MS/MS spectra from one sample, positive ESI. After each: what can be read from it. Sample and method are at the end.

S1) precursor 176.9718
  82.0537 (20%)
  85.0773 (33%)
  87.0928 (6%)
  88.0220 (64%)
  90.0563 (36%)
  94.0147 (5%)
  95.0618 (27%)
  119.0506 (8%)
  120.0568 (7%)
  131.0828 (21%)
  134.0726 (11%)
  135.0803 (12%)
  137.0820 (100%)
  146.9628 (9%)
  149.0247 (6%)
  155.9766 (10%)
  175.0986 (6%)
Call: Reads as inorganic or metal-containing ion. This scan alone may not settle the call. (p = 0.78). tR 12.0 min.

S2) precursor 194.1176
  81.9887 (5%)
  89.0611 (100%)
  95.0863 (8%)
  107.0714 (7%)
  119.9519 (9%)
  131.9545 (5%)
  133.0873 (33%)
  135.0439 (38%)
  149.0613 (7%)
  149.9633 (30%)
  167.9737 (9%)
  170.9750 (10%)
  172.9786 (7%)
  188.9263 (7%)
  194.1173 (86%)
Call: Ion formula probably C11H16NO2+. (p = 0.57). tR 12.0 min.
Peak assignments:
- 95.0863 C7H11+ (loss of C4H5NO2)
- 135.0439 C8H7O2+ (loss of C3H9N)
- 149.0613 C9H9O2+ (loss of C2H7N)
- 194.1173 C11H16NO2+ precursor

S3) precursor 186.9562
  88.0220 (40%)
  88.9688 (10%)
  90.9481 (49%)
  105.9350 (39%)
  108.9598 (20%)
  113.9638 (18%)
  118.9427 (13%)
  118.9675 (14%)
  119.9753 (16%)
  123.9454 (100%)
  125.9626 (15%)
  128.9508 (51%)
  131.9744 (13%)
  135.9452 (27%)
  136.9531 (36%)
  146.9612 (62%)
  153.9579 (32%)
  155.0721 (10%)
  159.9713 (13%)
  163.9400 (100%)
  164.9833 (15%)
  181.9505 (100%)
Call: Reads as inorganic or metal-containing ion. (p = 0.80). tR 12.0 min.

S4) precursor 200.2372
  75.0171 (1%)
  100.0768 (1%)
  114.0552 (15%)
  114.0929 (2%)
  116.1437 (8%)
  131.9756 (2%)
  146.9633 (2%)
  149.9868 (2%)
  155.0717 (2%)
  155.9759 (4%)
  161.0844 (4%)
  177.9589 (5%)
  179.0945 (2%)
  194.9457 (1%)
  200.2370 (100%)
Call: Ion formula probably C13H30N+. tR 12.0 min.

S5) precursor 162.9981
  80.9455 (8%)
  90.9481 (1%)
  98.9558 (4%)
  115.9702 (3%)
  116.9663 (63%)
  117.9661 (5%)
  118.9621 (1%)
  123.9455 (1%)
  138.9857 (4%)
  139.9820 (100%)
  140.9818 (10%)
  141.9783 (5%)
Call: Reads as inorganic or metal-containing ion. (p = 0.80). tR 12.0 min.

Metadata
Organism or sample type: Homo sapiens
Instrument: Q Exactive
Preparation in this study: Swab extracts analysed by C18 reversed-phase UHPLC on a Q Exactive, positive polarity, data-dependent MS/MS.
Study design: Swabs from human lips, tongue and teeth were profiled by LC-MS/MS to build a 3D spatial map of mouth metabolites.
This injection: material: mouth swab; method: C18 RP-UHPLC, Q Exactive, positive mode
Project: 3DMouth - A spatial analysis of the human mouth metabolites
